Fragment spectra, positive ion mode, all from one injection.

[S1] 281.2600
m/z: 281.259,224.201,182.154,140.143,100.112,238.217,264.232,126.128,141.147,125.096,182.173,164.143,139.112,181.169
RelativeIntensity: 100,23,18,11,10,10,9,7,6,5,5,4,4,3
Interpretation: Ion C17H33N2O+, likely [M+H]+ of C17H32N2O; structure open. It comes off at 5028 s.

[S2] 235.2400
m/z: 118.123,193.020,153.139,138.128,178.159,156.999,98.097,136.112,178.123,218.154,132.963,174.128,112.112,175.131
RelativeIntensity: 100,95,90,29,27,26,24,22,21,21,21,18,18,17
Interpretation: Possibly a dimer of the ion at 118.123. Small ions: 118.123 C6H16NO+. It comes off at 5085 s.

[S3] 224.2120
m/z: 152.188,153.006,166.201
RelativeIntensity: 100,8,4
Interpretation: The ion is C13H26N3+. A better scan would help confirm this. Much of the strong signal is not assigned to this ion. It comes off at 5018 s.

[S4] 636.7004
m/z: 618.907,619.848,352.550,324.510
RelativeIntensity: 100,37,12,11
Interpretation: Tentative composition C43H90NO+. It comes off at 5093 s.

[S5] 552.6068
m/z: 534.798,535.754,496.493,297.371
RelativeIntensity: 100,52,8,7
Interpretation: Tentative composition C37H78NO+. It comes off at 5024 s.

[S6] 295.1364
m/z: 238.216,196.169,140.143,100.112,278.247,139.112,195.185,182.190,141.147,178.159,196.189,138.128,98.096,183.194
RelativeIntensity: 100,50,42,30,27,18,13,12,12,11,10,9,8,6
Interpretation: Small ions: 100.112 C6H14N+, 98.096 C6H12N+. It comes off at 5074 s.

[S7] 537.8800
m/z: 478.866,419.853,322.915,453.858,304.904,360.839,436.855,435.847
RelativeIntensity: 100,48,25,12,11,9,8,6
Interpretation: Reads as inorganic or metal-containing ion. It comes off at 5082 s.

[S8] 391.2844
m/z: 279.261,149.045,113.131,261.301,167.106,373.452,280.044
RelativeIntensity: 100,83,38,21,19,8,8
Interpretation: Tentative composition C24H39O4+. A better scan would help confirm this. Much of the strong signal is not assigned to this ion. It comes off at 5054 s.

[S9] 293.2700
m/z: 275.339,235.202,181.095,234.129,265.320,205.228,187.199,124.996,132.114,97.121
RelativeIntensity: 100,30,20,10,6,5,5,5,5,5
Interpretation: The ion is C17H33N4+. A better scan would help confirm this. Much of the strong signal is not assigned to this ion. It comes off at 5030 s.

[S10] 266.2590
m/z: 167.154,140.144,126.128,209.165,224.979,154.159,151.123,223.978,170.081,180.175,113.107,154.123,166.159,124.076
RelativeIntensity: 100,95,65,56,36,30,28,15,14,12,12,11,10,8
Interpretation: Small ions: 167.154 C10H19N2+, 154.159 C10H20N+, 151.123 C9H15N2+, 140.144 C9H18N+, 126.128 C8H16N+. Formula candidates: C16H32N3+, score 0.13. It comes off at 5059 s.

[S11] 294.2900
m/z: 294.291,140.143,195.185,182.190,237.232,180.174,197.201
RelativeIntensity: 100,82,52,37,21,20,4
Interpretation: Ion C18H36N3+, likely [M+H]+ of C18H35N3; structure open. It comes off at 5095 s.

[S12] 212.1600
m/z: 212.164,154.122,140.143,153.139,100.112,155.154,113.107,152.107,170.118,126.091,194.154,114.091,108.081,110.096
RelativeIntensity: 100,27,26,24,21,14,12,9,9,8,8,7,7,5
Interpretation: Unknown. It comes off at 5077 s.

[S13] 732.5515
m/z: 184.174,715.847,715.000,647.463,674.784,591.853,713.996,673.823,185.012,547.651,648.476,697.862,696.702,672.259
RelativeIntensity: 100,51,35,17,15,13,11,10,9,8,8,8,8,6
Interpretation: Tentative composition C40H79NO8P+. Much of the strong signal is not assigned to this ion. It comes off at 5079 s.

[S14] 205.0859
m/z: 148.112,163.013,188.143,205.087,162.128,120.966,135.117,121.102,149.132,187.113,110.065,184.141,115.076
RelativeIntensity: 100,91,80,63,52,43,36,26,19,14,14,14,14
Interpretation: Small ions: 121.102 C9H13+. It comes off at 5070 s.

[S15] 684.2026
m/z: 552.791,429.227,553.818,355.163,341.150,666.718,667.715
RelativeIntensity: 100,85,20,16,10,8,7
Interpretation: Reads as siloxane background ion. A better scan would help confirm this. It comes off at 5042 s.

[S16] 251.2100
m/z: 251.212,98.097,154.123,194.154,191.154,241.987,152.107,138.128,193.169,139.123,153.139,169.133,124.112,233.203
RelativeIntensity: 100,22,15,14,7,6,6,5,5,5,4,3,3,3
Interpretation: Small ions: 153.139 C9H17N2+, 139.123 C8H15N2+, 138.128 C9H16N+, 124.112 C8H14N+, 98.097 C6H12N+. Formula candidates: C15H27N2O+, score 0.88. The first would be C15H26N2O as [M+H]+. It comes off at 5050 s.

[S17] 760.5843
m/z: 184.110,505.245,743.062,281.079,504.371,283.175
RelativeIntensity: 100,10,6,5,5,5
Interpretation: Tentative composition C42H83NO8P+. Class: Glycerophospholipids. It comes off at 5064 s.

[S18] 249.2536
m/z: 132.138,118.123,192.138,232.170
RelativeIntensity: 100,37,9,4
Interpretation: Small ions: 132.138 C7H18NO+, 118.123 C6H16NO+. It comes off at 5081 s.

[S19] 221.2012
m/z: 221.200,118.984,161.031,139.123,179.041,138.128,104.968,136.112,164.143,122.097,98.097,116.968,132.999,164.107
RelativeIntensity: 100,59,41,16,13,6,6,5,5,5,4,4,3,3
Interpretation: Tentative composition C14H25N2+. Another ion of the same compound would help confirm this. It comes off at 5042 s.

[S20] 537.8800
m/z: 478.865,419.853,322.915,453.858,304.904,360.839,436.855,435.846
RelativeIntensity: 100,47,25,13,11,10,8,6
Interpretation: Reads as inorganic or metal-containing ion. It comes off at 5017 s.

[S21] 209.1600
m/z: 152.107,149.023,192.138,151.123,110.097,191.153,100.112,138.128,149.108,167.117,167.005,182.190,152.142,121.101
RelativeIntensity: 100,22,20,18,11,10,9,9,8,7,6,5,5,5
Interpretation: No confident match or formula. It comes off at 5075 s.

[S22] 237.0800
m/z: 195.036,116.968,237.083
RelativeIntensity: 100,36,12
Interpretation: Likely calcium adduct ion: CaC8H21O3S+. It comes off at 5039 s.

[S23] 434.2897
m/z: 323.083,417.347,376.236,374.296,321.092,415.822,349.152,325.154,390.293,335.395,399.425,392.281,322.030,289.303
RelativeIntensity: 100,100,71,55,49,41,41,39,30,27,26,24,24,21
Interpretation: Mass differences fit C2H2O to 392.281. Tentative composition C25H40NO5+. Much of the strong signal is not assigned to this ion. It comes off at 5045 s.

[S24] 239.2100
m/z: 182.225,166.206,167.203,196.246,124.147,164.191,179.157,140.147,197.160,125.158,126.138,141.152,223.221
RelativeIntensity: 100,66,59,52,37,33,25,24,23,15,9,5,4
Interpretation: The ion is C14H27N2O+. A better scan would help confirm this. Much of the strong signal is not assigned to this ion. It comes off at 5070 s.

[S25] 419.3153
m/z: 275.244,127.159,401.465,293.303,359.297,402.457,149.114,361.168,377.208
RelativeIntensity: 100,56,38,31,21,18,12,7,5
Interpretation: Mass differences fit C2H4O2 to 359.297. Tentative composition C26H43O4+. A better scan would help confirm this. Much of the strong signal is not assigned to this ion. It comes off at 5072 s.

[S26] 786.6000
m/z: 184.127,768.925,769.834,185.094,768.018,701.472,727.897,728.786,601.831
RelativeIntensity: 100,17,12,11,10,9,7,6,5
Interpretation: Tentative composition C44H85NO8P+. Much of the strong signal is not assigned to this ion. It comes off at 5073 s.

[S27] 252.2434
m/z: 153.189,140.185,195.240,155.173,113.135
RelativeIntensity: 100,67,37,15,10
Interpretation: The ion is C15H30N3+. A better scan would help confirm this. Much of the strong signal is not assigned to this ion. It comes off at 5047 s.

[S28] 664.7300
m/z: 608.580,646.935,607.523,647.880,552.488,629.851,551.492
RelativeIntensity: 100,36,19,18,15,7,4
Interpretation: Reads as inorganic or metal-containing ion. It comes off at 5036 s.

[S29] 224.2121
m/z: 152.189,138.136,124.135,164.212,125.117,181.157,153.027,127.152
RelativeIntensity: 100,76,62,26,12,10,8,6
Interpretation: The ion is C13H26N3+. A better scan would help confirm this. Much of the strong signal is not assigned to this ion. It comes off at 5084 s.

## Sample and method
Sample origin: Homo sapiens
MS platform: LTQ Orbitrap Velos
Material: primary human airway epithelial cells
Time: 0 h
Treatment: icMERS-CoV infection
Method: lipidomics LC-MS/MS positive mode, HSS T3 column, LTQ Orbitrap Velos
Dataset: Primary human airway epithelial cells lipidome response to an icMERS coronavirus MHAE003
Keywords: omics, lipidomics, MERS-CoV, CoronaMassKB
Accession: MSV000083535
